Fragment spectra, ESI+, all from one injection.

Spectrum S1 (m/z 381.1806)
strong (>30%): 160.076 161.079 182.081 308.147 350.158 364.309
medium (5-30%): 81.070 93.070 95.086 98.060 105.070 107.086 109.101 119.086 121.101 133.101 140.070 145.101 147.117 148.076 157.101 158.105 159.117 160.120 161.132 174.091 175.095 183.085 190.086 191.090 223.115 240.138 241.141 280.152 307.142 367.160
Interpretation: Likely formula C22H24N2O4 ([M+H]+, ion C22H25N2O4+). A better scan would help confirm this. Eluted at 742 s.
Peak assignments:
81.070 C6H9+
93.070 C7H9+
95.086 C7H11+
98.060 C5H8NO+
105.070 C8H9+
107.086 C8H11+
109.101 C8H13+
119.086 C9H11+
121.101 C9H13+
133.101 C10H13+
140.070 C7H10NO2+
145.101 C11H13+
147.117 C11H15+
148.076 C9H10NO+
157.101 C12H13+
159.117 C12H15+
160.076 C10H10NO+
161.132 C12H17+
174.091 C11H12NO+
182.081 C9H12NO3+
190.086 C11H12NO2+
240.138 C16H18NO+

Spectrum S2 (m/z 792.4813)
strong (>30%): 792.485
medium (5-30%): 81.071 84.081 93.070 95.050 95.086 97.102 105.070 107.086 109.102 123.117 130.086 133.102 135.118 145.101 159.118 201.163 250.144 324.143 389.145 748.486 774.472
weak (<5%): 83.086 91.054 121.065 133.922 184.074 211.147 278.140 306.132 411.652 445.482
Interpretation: Losses from the precursor: H2O to 774.472. Small ions: 145.101 C11H13+, 133.102 C10H13+, 130.086 C6H12NO2+, 123.117 C9H15+, 121.065 C8H9O+, 109.102 C8H13+, 107.086 C8H11+, 105.070 C8H9+, 97.102 C7H13+, 95.086 C7H11+, 93.070 C7H9+, 91.054 C7H7+. Commonly read as 91.054 (benzyl or tropylium), though other structures fit. Formula: undetermined. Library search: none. Eluted at 745 s.

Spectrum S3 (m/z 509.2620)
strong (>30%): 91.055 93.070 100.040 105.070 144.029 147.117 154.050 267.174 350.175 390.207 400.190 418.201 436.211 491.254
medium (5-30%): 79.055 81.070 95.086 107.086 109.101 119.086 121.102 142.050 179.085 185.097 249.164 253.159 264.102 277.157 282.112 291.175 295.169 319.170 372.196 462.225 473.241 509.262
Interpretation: Likely formula C29H36N2O6 ([M+H]+, ion C29H37N2O6+). Eluted at 747 s.
Peak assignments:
79.055 C6H7+
81.070 C6H9+
91.055 C7H7+
93.070 C7H9+
95.086 C7H11+
100.040 C4H6NO2+
105.070 C8H9+
107.086 C8H11+
109.101 C8H13+
119.086 C9H11+
121.102 C9H13+
142.050 C6H8NO3+
144.029 C5H6NO4+
147.117 C11H15+
154.050 C7H8NO3+
179.085 C14H11+
185.097 C13H13O+
249.164 C19H21+
253.159 C18H21O+
264.102 C17H14NO2+
267.174 C19H23O+
282.112 C17H16NO3+
291.175 C21H23O+
295.169 C20H23O2+
319.170 C22H23O2+
350.175 C22H24NO3+
372.196 C25H26NO2+
390.207 C25H28NO3+
400.190 C26H26NO3+
418.201 C26H28NO4+ loss of C3H9NO2
491.254 C29H35N2O5+ loss of H2O
509.262 C29H37N2O6+ (precursor)

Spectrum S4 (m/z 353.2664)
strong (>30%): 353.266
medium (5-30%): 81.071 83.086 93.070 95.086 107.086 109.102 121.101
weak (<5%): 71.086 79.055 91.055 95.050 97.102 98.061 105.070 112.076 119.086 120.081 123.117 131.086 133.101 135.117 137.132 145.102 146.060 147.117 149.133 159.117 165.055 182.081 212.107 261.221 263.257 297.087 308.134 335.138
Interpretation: Small ions: 149.133 C11H17+, 147.117 C11H15+, 145.102 C11H13+, 137.132 C10H17+, 135.117 C10H15+, 133.101 C10H13+, 131.086 C10H11+, 123.117 C9H15+, 121.101 C9H13+, 120.081 C8H10N+, 119.086 C9H11+, 112.076 C6H10NO+, 109.102 C8H13+, 107.086 C8H11+, 105.070 C8H9+, 98.061 C5H8NO+, 97.102 C7H13+, 95.086 C7H11+, 95.050 C6H7O+, 93.070 C7H9+, 91.055 C7H7+, 83.086 C6H11+. Commonly read as 120.081 (phenylalanine immonium), 91.055 (benzyl or tropylium), though other structures fit. Formula: undetermined. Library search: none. Eluted at 752 s.

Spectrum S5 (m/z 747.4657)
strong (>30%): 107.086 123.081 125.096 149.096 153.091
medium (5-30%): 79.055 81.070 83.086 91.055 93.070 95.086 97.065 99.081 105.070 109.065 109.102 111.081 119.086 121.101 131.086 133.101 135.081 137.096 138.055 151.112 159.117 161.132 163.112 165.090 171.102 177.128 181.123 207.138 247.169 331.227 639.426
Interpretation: Likely Nigericin, COC1CC(CC2CCC(C)C(C(C)C(=O)O)O2)OC2(OC(C)(C3CCC(C)(C4OC(C5OC(O)(CO)C(C)CC5C)CC4C)O3)CC2C)C1C or a close isomer (C40H68O11, [M+Na]+). This ion alone may not settle the call. Eluted at 758 s.
Peak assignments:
79.055 C6H7+
81.070 C6H9+
83.086 C6H11+
91.055 C7H7+
93.070 C7H9+
95.086 C7H11+
97.065 C6H9O+
99.081 C6H11O+
105.070 C8H9+
107.086 C8H11+
109.065 C7H9O+
109.102 C8H13+
111.081 C7H11O+
119.086 C9H11+
121.101 C9H13+
123.081 C8H11O+
125.096 C8H13O+
131.086 C10H11+
133.101 C10H13+
135.081 C9H11O+
137.096 C9H13O+
149.096 C10H13O+
151.112 C10H15O+
153.091 C9H13O2+
159.117 C12H15+
161.132 C12H17+
163.112 C11H15O+
165.090 C10H13O2+
171.102 C9H15O3+
177.128 C12H17O+
181.123 C11H17O2+
207.138 C13H19O2+
247.169 C16H23O2+
331.227 C21H31O3+
639.426 C39H59O7+

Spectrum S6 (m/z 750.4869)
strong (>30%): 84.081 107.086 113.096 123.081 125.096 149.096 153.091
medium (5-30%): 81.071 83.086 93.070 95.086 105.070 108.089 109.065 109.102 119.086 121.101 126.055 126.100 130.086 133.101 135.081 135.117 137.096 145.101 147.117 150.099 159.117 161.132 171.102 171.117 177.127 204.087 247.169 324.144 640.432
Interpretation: Small ions: 171.117 C13H15+, 171.102 C9H15O3+, 159.117 C12H15+, 149.096 C10H13O+, 147.117 C11H15+, 145.101 C11H13+, 137.096 C9H13O+, 135.117 C10H15+, 135.081 C9H11O+, 133.101 C10H13+, 130.086 C6H12NO2+, 126.055 C6H8NO2+, 125.096 C8H13O+, 123.081 C8H11O+, 121.101 C9H13+, 119.086 C9H11+, 113.096 C7H13O+, 109.102 C8H13+, 109.065 C7H9O+, 107.086 C8H11+, 105.070 C8H9+, 95.086 C7H11+, 93.070 C7H9+, 84.081 C5H10N+, 83.086 C6H11+. Commonly read as 84.081 (lysine or pipecolate immonium), though other structures fit. Formula: undetermined. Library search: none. Eluted at 759 s.

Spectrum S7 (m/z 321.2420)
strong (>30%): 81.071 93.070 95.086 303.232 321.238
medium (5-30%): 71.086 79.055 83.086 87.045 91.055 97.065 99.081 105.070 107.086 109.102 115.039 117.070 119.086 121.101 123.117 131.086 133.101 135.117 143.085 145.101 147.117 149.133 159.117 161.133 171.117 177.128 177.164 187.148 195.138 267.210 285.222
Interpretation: Losses from the precursor: H2O to 303.232, 2 H2O to 285.222, 3 H2O to 267.210. Small ions: 161.133 C12H17+, 159.117 C12H15+, 149.133 C11H17+, 147.117 C11H15+, 145.101 C11H13+, 135.117 C10H15+, 133.101 C10H13+, 131.086 C10H11+, 123.117 C9H15+, 121.101 C9H13+, 119.086 C9H11+, 117.070 C9H9+, 115.039 C5H7O3+, 109.102 C8H13+, 107.086 C8H11+, 105.070 C8H9+, 99.081 C6H11O+, 97.065 C6H9O+, 95.086 C7H11+, 93.070 C7H9+, 91.055 C7H7+, 87.045 C4H7O2+, 83.086 C6H11+. Commonly read as 91.055 (benzyl or tropylium), though other structures fit. Formula: undetermined. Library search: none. Eluted at 759 s.

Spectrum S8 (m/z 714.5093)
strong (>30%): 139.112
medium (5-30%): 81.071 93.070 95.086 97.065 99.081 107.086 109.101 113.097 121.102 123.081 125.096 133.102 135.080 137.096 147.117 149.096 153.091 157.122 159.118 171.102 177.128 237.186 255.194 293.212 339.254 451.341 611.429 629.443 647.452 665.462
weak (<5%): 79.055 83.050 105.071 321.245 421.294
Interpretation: Small ions: 171.102 C9H15O3+, 153.091 C9H13O2+, 149.096 C10H13O+, 147.117 C11H15+, 139.112 C9H15O+, 137.096 C9H13O+, 133.102 C10H13+, 125.096 C8H13O+, 123.081 C8H11O+, 121.102 C9H13+, 109.101 C8H13+, 107.086 C8H11+, 99.081 C6H11O+, 97.065 C6H9O+, 95.086 C7H11+, 93.070 C7H9+. Formula: undetermined. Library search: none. Eluted at 760 s.

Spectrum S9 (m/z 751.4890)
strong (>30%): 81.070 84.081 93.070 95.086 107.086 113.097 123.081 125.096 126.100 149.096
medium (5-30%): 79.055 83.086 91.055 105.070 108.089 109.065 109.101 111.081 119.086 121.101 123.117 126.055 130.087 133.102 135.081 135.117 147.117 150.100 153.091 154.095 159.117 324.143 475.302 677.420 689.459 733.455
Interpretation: Small ions: 159.117 C12H15+, 149.096 C10H13O+, 147.117 C11H15+, 135.117 C10H15+, 135.081 C9H11O+, 133.102 C10H13+, 130.087 C6H12NO2+, 126.055 C6H8NO2+, 125.096 C8H13O+, 123.117 C9H15+, 123.081 C8H11O+, 121.101 C9H13+, 119.086 C9H11+, 113.097 C7H13O+, 109.101 C8H13+, 109.065 C7H9O+, 107.086 C8H11+, 105.070 C8H9+, 95.086 C7H11+, 93.070 C7H9+, 91.055 C7H7+, 84.081 C5H10N+, 81.070 C6H9+. Commonly read as 91.055 (benzyl or tropylium), 84.081 (lysine or pipecolate immonium), though other structures fit. Ranked ion formulas (unconfirmed): C44H67N2O8+, score 0.19. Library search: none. Eluted at 761 s.

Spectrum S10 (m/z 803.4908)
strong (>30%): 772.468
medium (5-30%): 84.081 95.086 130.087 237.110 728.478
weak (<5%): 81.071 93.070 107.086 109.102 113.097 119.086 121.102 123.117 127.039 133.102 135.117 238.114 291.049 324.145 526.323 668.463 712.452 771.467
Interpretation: Ion formula probably C43H72NaO12+. This ion alone may not settle the call. Eluted at 762 s.

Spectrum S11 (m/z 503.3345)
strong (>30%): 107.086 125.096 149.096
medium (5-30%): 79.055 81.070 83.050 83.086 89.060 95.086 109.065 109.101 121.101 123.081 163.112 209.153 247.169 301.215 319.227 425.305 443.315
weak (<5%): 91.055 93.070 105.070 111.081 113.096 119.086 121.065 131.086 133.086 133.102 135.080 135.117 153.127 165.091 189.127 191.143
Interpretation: Ion formula probably C30H47O6+. A better scan would help confirm this. Eluted at 769 s.
Peak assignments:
79.055 C6H7+
81.070 C6H9+
83.050 C5H7O+
83.086 C6H11+
91.055 C7H7+
93.070 C7H9+
95.086 C7H11+
105.070 C8H9+
107.086 C8H11+
109.065 C7H9O+
109.101 C8H13+
121.101 C9H13+
123.081 C8H11O+
125.096 C8H13O+
131.086 C10H11+
135.080 C9H11O+
149.096 C10H13O+
163.112 C11H15O+
189.127 C13H17O+
191.143 C13H19O+
209.153 C13H21O2+
247.169 C16H23O2+
319.227 C20H31O3+
425.305 C28H41O3+ loss of C2H6O3
443.315 C28H43O4+ loss of C2H4O2

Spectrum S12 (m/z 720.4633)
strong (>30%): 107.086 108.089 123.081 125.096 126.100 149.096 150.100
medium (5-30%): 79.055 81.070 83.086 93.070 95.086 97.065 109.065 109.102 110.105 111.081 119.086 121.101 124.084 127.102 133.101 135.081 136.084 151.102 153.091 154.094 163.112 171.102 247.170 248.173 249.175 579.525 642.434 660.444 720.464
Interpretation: Small ions: 171.102 C9H15O3+, 163.112 C11H15O+, 149.096 C10H13O+, 135.081 C9H11O+, 133.101 C10H13+, 125.096 C8H13O+, 123.081 C8H11O+, 121.101 C9H13+, 119.086 C9H11+, 111.081 C7H11O+, 109.102 C8H13+, 109.065 C7H9O+, 107.086 C8H11+, 97.065 C6H9O+, 95.086 C7H11+, 93.070 C7H9+, 81.070 C6H9+. Formula: undetermined. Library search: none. Eluted at 773 s.

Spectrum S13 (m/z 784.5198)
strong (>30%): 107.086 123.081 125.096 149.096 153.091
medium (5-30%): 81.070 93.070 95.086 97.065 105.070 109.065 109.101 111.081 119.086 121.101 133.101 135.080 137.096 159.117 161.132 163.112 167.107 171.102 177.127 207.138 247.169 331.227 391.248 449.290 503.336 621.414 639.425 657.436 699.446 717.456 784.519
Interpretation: Tentatively COC1CC(CC2CCC(C)C(C(C)C(=O)O)O2)OC2(OC(C)(C3CCC(C)(C4OC(C5OC(O)(COC(C)=O)C(C)CC5C)CC4C)O3)CC2C)C1C or a related isomer (C42H70O12, [M+NH4]+). Eluted at 774 s.
Possible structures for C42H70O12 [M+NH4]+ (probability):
COC1CC(CC2CCC(C)C(C(C)C(=O)O)O2)OC2(OC(C)(C3CCC(C)(C4OC(C5OC(O)(COC(C)=O)C(C)CC5C)CC4C)O3)CC2C)C1C: 0.39
not listed: 0.61
Peak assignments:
81.070 C6H9+
93.070 C7H9+
95.086 C7H11+
97.065 C6H9O+
105.070 C8H9+
107.086 C8H11+
109.065 C7H9O+
109.101 C8H13+
111.081 C7H11O+
119.086 C9H11+
121.101 C9H13+
123.081 C8H11O+
125.096 C8H13O+
133.101 C10H13+
135.080 C9H11O+
137.096 C9H13O+
149.096 C10H13O+
153.091 C9H13O2+
159.117 C12H15+
161.132 C12H17+
163.112 C11H15O+
167.107 C10H15O2+
171.102 C9H15O3+
177.127 C12H17O+
207.138 C13H19O2+
247.169 C16H23O2+
331.227 C21H31O3+
391.248 C23H35O5+
449.290 C26H41O6+
503.336 C30H47O6+
621.414 C39H57O6+
639.425 C39H59O7+
657.436 C39H61O8+
699.446 C41H63O9+ loss of CH11NO3
717.456 C41H65O10+ loss of CH9NO2
784.519 C42H74NO12+ (precursor)

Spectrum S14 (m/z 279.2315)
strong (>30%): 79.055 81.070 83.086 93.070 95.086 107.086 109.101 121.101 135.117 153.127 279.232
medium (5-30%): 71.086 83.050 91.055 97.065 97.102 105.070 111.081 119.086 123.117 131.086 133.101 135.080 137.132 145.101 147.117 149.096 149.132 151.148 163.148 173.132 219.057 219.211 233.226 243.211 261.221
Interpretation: Ion formula C18H31O2+; adduct and structure open. Likely class: Fatty Acyls. Eluted at 775 s.
Peak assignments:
71.086 C5H11+
79.055 C6H7+
81.070 C6H9+
83.050 C5H7O+
83.086 C6H11+
91.055 C7H7+
93.070 C7H9+
95.086 C7H11+
97.065 C6H9O+
97.102 C7H13+
105.070 C8H9+
107.086 C8H11+
109.101 C8H13+
111.081 C7H11O+
119.086 C9H11+
121.101 C9H13+
123.117 C9H15+
131.086 C10H11+
133.101 C10H13+
135.080 C9H11O+
135.117 C10H15+
137.132 C10H17+
145.101 C11H13+
147.117 C11H15+
149.096 C10H13O+
149.132 C11H17+
151.148 C11H19+
153.127 C10H17O+
163.148 C12H19+
219.211 C16H27+ loss of C2H4O2
233.226 C17H29+ loss of CH2O2
243.211 C18H27+ loss of 2 H2O
261.221 C18H29O+ loss of H2O
279.232 C18H31O2+ (precursor)

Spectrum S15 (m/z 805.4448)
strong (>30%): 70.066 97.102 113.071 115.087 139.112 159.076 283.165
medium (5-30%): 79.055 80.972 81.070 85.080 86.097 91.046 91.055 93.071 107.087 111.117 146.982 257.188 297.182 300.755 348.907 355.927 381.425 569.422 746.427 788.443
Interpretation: Small ions: 159.076 C6H11N2O3+, 139.112 C9H15O+, 113.071 C5H9N2O+, 111.117 C8H15+, 91.055 C7H7+, 81.070 C6H9+. Commonly read as 91.055 (benzyl or tropylium), though other structures fit. Formula: undetermined. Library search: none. Eluted at 776 s.

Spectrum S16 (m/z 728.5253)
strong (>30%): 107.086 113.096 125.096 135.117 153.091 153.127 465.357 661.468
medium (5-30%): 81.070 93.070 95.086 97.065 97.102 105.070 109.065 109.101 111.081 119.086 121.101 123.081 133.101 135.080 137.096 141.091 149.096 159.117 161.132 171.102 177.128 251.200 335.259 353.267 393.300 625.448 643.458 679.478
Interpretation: Small ions: 171.102 C9H15O3+, 161.132 C12H17+, 159.117 C12H15+, 153.127 C10H17O+, 141.091 C8H13O2+, 137.096 C9H13O+, 135.117 C10H15+, 135.080 C9H11O+, 133.101 C10H13+, 125.096 C8H13O+, 123.081 C8H11O+, 121.101 C9H13+, 119.086 C9H11+, 113.096 C7H13O+, 111.081 C7H11O+, 109.101 C8H13+, 109.065 C7H9O+, 107.086 C8H11+, 105.070 C8H9+, 97.102 C7H13+, 97.065 C6H9O+, 95.086 C7H11+, 93.070 C7H9+, 81.070 C6H9+. Ranked ion formulas (unconfirmed): C47H70NO5+, score 0.32. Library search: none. Eluted at 778 s.

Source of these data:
MS platform: Q Exactive
Study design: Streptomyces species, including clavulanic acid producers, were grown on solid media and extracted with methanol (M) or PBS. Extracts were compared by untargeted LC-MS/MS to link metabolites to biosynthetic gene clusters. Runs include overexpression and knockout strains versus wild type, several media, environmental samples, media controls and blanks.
Sample: medium: YMS; extract: methanol; run type: medium control
Project: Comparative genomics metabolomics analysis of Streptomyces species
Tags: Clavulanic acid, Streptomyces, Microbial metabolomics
